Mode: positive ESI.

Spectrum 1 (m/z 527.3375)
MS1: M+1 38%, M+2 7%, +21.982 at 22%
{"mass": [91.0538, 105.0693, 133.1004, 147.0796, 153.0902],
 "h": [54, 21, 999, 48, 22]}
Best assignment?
Tentative composition C32H47O6+. tR 420 s. Collision energy 27.
Assigned peaks: m/z 91.0538 C7H7+; m/z 133.1004 C10H13+; m/z 147.0796 C10H11O+

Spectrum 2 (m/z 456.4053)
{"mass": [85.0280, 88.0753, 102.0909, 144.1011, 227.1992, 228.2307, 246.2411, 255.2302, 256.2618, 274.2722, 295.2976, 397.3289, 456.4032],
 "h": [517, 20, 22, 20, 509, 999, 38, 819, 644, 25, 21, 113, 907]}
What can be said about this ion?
Composition C27H54NO4+; not identified further. Class: Fatty Acyls. A better scan would help confirm this. The spectrum may be mixed. tR 416 s. Collision energy 27.
Assigned peaks: m/z 85.0280 C4H5O2+; m/z 227.1992 C14H27O2+; m/z 228.2307 C14H30NO+; m/z 255.2302 C16H31O2+; m/z 256.2618 C16H34NO+; m/z 397.3289 C24H45O4+ (loss of C3H9N); m/z 456.4032 C27H54NO4+ (precursor)

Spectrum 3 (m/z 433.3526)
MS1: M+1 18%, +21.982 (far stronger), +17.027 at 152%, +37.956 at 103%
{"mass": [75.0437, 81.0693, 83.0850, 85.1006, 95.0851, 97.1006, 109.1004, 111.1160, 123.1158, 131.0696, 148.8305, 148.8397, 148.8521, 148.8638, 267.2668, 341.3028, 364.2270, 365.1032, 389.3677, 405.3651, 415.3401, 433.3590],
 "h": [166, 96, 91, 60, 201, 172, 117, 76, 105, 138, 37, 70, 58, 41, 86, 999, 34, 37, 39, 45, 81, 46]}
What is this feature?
[M+H]+ of C24H48O6; a weak lead is 3-(2,3-Dihydroxypropoxy)-2-hydroxypropyl stearate, CCCCCCCCCCCCCCCCCC(=O)OCC(O)COCC(O)CO or something close to it. Class: Glycerolipids. tR 418 s. Collision energy 27.
Assigned peaks: m/z 75.0437 C3H7O2+; m/z 81.0693 C6H9+; m/z 83.0850 C6H11+; m/z 85.1006 C6H13+; m/z 95.0851 C7H11+; m/z 97.1006 C7H13+; m/z 109.1004 C8H13+; m/z 111.1160 C8H15+; m/z 123.1158 C9H15+; m/z 131.0696 C6H11O3+; m/z 267.2668 C18H35O+; m/z 341.3028 C21H41O3+ (loss of C3H8O3); m/z 415.3401 C24H47O5+ (loss of H2O)
Candidates for C24H48O6 [M+H]+, with the chance of each: 3-(2,3-Dihydroxypropoxy)-2-hydroxypropyl stearate, CCCCCCCCCCCCCCCCCC(=O)OCC(O)COCC(O)CO, p=0.52; CCCCCCCCCCCCCCCCCC(=O)OC(CO)COCC(O)CO, p=0.07; CC(C)CCCCCCCCCCCCCCC(=O)OCC(O)COCC(O)CO, p=0.05; something else, p=0.36

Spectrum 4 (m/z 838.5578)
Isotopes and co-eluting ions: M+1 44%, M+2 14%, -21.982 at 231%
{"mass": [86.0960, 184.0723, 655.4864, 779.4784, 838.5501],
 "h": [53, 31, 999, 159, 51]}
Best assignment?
Probably PC 36:3;O2, C44H82NO10P, as [M+Na]+. This ion alone may not settle the call. tR 418 s. Collision energy 27.
Assigned peaks: m/z 86.0960 C5H12N+; m/z 779.4784 C41H73NaO10P+ (loss of C3H9N); m/z 838.5501 C44H82NNaO10P+ (precursor)

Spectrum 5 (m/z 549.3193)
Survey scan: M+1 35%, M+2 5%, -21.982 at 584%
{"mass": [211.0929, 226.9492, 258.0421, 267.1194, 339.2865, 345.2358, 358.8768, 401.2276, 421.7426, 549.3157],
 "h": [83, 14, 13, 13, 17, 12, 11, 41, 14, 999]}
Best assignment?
C32H46NaO6+; most likely C32H46O6 as [M+Na]+. No structure assigned. This ion alone may not settle the call. tR 417 s. Collision energy 27.
Assigned peaks: m/z 211.0929 C9H16NaO4+; m/z 267.1194 C12H20NaO5+; m/z 401.2276 C22H34NaO5+; m/z 549.3157 C32H46NaO6+ (precursor)

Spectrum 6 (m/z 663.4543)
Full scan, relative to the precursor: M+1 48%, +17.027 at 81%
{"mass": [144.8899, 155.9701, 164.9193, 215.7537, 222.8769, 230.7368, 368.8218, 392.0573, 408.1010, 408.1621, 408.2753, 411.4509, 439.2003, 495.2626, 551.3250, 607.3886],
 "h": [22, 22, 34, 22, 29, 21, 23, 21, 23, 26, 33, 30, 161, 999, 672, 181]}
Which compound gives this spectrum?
Likely Tris(2,4-di-tert-butylphenyl)phosphate, CC(C)(C)c1ccc(OP(=O)(Oc2ccc(C(C)(C)C)cc2C(C)(C)C)Oc2ccc(C(C)(C)C)cc2C(C)(C)C)c(C(C)(C)C)c1 or a close isomer (C42H63O4P, [M+H]+). Class: Organic phosphoric acids and derivatives. tR 419 s. Collision energy 27.
Assigned peaks: m/z 439.2003 C26H32O4P+; m/z 495.2626 C30H40O4P+; m/z 551.3250 C34H48O4P+; m/z 607.3886 C38H56O4P+ (loss of C4H8)
Candidates for C42H63O4P [M+H]+, with the chance of each: Tris(2,4-di-tert-butylphenyl)phosphate, CC(C)(C)c1ccc(OP(=O)(Oc2ccc(C(C)(C)C)cc2C(C)(C)C)Oc2ccc(C(C)(C)C)cc2C(C)(C)C)c(C(C)(C)C)c1, p=0.40; tris(3,5-ditert-butylphenyl) phosphate, CC(C)(C)c1cc(OP(=O)(Oc2cc(C(C)(C)C)cc(C(C)(C)C)c2)Oc2cc(C(C)(C)C)cc(C(C)(C)C)c2)cc(C(C)(C)C)c1, p=0.04; something else, p=0.56

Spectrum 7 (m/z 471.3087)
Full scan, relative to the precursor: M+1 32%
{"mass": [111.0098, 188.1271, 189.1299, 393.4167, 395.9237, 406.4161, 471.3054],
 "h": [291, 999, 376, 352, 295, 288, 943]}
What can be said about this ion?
Composition C24H48KO6+; not identified further. This ion alone may not settle the call. Some main peaks are unassigned, so the spectrum may be mixed. tR 417 s. Collision energy 27.

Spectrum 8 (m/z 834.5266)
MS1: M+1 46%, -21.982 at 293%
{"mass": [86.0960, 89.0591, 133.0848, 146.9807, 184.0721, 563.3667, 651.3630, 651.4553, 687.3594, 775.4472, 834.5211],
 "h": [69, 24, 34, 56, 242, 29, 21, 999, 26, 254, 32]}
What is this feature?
Tentative composition C44H78NNaO10P+. This ion alone may not settle the call. tR 419 s. Collision energy 27.
Assigned peaks: m/z 86.0960 C5H12N+; m/z 146.9807 C2H5NaO4P+; m/z 775.4472 C41H69NaO10P+ (loss of C3H9N); m/z 834.5211 C44H78NNaO10P+ (precursor)

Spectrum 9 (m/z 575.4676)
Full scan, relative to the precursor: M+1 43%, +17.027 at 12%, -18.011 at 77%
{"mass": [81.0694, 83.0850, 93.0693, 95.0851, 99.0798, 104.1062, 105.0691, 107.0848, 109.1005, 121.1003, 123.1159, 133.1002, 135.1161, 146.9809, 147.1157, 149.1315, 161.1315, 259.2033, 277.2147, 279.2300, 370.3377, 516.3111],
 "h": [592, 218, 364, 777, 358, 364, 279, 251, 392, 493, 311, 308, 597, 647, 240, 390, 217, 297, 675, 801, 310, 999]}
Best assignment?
Tentative composition C36H63O5+. This ion alone may not settle the call. tR 419 s. Collision energy 27.
Assigned peaks: m/z 81.0694 C6H9+; m/z 83.0850 C6H11+; m/z 93.0693 C7H9+; m/z 95.0851 C7H11+; m/z 99.0798 C6H11O+; m/z 105.0691 C8H9+; m/z 107.0848 C8H11+; m/z 109.1005 C8H13+; m/z 121.1003 C9H13+; m/z 123.1159 C9H15+; m/z 133.1002 C10H13+; m/z 135.1161 C10H15+; m/z 147.1157 C11H15+; m/z 149.1315 C11H17+; m/z 161.1315 C12H17+; m/z 259.2033 C18H27O+; m/z 277.2147 C18H29O2+; m/z 279.2300 C18H31O2+

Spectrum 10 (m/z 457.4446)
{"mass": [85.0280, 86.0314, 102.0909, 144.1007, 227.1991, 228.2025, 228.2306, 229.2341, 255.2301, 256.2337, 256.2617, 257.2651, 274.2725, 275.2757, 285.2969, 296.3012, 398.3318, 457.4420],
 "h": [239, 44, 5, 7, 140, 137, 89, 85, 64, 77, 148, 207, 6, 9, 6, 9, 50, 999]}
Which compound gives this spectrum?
Tentative composition C28H58NO3+. The selected precursor is its M+1 isotope peak. The spectrum may be mixed. tR 415 s. Collision energy 27.

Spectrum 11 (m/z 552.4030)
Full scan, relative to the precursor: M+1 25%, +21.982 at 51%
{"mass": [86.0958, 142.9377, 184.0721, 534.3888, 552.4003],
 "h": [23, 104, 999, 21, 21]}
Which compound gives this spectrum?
Probably PC O-20:0, C28H58NO7P, as [M+H]+. tR 417 s. Collision energy 27.
Assigned peaks: m/z 184.0721 C5H15NO4P+; m/z 552.4003 C28H59NO7P+ (precursor)

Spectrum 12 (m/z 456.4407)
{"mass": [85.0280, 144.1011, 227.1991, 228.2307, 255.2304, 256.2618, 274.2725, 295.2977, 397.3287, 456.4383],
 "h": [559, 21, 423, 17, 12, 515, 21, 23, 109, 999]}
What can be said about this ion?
Tentative composition C28H58NO3+. The spectrum may be mixed. tR 413 s. Collision energy 27.
Assigned peaks: m/z 85.0280 C4H5O2+; m/z 227.1991 C14H27O2+; m/z 256.2618 C16H34NO+; m/z 295.2977 C20H39O+; m/z 456.4383 C28H58NO3+ (precursor)

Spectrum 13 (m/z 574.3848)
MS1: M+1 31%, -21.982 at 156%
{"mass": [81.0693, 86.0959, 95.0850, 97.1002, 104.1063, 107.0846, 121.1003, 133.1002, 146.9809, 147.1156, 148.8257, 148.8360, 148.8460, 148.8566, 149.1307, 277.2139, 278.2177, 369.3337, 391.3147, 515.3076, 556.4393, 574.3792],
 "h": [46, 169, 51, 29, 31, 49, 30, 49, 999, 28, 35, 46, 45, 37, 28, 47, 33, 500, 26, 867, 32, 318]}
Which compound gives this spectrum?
C28H58NNaO7P+; most likely C28H58NO7P as [M+Na]+. No structure assigned. Class: Glycerophospholipids. tR 414 s. Collision energy 27.
Assigned peaks: m/z 81.0693 C6H9+; m/z 86.0959 C5H12N+; m/z 95.0850 C7H11+; m/z 107.0846 C8H11+; m/z 133.1002 C10H13+; m/z 146.9809 C2H5NaO4P+; m/z 277.2139 C18H29O2+; m/z 369.3337 C23H45O3+; m/z 515.3076 C25H49NaO7P+ (loss of C3H9N); m/z 574.3792 C28H58NNaO7P+ (precursor)
Candidates for C28H58NO7P [M+Na]+, with the chance of each: CC(C)CCCCCCCCCCCCCC(C)CC(=O)OCC(O)COP(=O)([O-])OCC[N+](C)(C)C, p=0.25; CCCCCCCCCCCCCCCCOC(C)(C)C(COP(=O)([O-])OCC[N+](C)(C)C)OC(C)=O, p=0.08; something else, p=0.67

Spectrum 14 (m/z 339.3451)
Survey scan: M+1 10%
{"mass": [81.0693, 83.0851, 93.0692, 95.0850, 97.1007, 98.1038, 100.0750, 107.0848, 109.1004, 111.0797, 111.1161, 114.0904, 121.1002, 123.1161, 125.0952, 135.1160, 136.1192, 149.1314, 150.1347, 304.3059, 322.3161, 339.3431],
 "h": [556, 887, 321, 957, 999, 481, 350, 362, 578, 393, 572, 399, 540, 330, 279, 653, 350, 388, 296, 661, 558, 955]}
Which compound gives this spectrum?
Tentatively the lipid FA 22:1 amide (C22H43NO, [M+H]+). The selected precursor is its M+1 isotope peak. tR 414 s. Collision energy 27.

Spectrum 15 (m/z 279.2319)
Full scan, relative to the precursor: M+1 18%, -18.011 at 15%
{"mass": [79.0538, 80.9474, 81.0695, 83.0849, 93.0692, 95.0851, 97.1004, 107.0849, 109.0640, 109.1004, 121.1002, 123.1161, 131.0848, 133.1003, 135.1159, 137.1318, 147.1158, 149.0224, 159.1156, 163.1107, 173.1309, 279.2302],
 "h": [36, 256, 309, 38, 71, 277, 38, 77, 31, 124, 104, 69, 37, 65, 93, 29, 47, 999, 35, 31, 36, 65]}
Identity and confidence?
Composition C18H31O2+; not identified further. Some main peaks are unassigned, so the spectrum may be mixed. tR 417 s. Collision energy 27.

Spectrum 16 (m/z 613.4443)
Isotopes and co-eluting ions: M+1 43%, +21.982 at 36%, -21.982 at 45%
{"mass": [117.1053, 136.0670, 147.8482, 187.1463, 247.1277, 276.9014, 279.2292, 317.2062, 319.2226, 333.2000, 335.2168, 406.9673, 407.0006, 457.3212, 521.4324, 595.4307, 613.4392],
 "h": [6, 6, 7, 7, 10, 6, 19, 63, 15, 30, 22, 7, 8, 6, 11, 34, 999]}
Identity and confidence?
Tentative composition C36H62NaO6+. tR 419 s. Collision energy 27.
Assigned peaks: m/z 187.1463 C14H19+; m/z 317.2062 C18H30NaO3+; m/z 319.2226 C18H32NaO3+; m/z 335.2168 C18H32NaO4+; m/z 521.4324 C36H57O2+ (loss of H5NaO4); m/z 595.4307 C36H60NaO5+ (loss of H2O); m/z 613.4392 C36H62NaO6+ (precursor)
Candidates for C36H62O6 [M+Na]+, with the chance of each: CCCCCC1OC1CC=CCCCCCCCC(=O)OOC(=O)CCCCCCCC=CCC1OC1CCCCC (in silico), p=0.13; something else, p=0.87

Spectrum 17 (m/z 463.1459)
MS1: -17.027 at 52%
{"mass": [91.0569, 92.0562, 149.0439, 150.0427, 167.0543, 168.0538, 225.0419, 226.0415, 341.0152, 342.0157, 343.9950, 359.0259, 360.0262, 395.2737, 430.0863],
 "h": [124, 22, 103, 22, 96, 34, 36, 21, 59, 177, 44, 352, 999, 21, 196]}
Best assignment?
Reads as siloxane background ion. tR 411 s. Collision energy 27.

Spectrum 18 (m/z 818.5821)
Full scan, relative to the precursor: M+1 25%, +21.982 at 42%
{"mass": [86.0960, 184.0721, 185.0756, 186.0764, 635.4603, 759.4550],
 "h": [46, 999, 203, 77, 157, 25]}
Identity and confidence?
Probably PC 36:3;O2, C44H82NO10P, as [M+H]+. The selected precursor is its M+2 isotope peak. tR 419 s. Collision energy 27.

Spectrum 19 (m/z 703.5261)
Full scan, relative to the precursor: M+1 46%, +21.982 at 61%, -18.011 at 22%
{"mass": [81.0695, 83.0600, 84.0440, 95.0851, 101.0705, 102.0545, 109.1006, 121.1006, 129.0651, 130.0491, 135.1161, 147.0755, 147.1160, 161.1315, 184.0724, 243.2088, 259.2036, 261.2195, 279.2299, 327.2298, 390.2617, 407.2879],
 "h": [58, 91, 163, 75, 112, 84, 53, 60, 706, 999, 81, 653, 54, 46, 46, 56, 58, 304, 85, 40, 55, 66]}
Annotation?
C41H71N2O7+; most likely C41H70N2O7 as [M+H]+. No structure assigned. This ion alone may not settle the call. tR 418 s. Collision energy 27.
Assigned peaks: m/z 81.0695 C6H9+; m/z 83.0600 C4H7N2+; m/z 84.0440 C4H6NO+; m/z 95.0851 C7H11+; m/z 101.0705 C4H9N2O+; m/z 102.0545 C4H8NO2+; m/z 109.1006 C8H13+; m/z 121.1006 C9H13+; m/z 129.0651 C5H9N2O2+; m/z 130.0491 C5H8NO3+; m/z 135.1161 C10H15+; m/z 147.0755 C5H11N2O3+; m/z 147.1160 C11H15+; m/z 161.1315 C12H17+; m/z 243.2088 C18H27+; m/z 259.2036 C18H27O+; m/z 261.2195 C18H29O+; m/z 279.2299 C18H31O2+; m/z 327.2298 C22H31O2+; m/z 390.2617 C23H36NO4+; m/z 407.2879 C23H39N2O4+

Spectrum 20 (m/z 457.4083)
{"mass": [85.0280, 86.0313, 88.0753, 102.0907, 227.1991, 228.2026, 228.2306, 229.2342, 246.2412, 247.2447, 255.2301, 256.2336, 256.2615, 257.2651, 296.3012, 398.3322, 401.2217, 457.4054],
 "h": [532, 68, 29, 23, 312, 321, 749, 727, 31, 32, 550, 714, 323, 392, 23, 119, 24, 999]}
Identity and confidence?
Composition C27H54NO4+; not identified further. Class: Fatty Acyls. The selected precursor is its M+1 isotope peak. The spectrum may be mixed. tR 416 s. Collision energy 27.

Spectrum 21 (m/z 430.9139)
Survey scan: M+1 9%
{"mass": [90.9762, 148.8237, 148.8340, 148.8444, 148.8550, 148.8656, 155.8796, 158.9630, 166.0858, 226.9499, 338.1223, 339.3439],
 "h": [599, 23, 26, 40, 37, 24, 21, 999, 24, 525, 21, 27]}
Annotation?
Probably not a sample metabolite as such: salt cluster ion, C6H6O12Na7+. tR 419 s. Collision energy 27.

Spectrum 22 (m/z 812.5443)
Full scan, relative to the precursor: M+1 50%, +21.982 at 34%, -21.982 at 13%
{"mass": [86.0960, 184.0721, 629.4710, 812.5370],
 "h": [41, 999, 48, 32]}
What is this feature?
C44H79NO10P+; most likely C44H78NO10P as [M+H]+. No structure assigned. Class: Glycerophospholipids. tR 418 s. Collision energy 27.
Assigned peaks: m/z 86.0960 C5H12N+; m/z 184.0721 C5H15NO4P+; m/z 629.4710 C32H70O9P+; m/z 812.5370 C44H79NO10P+ (precursor)

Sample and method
Source: Helicoverpa armigera
MS platform: Thermo Fusion Tribrid Orbitrap
Time: mid response (12-24 h)
Material: whole larvae
Treatment: artificial diet (control)
Method: positive mode
Medium: artificial diet
Sample: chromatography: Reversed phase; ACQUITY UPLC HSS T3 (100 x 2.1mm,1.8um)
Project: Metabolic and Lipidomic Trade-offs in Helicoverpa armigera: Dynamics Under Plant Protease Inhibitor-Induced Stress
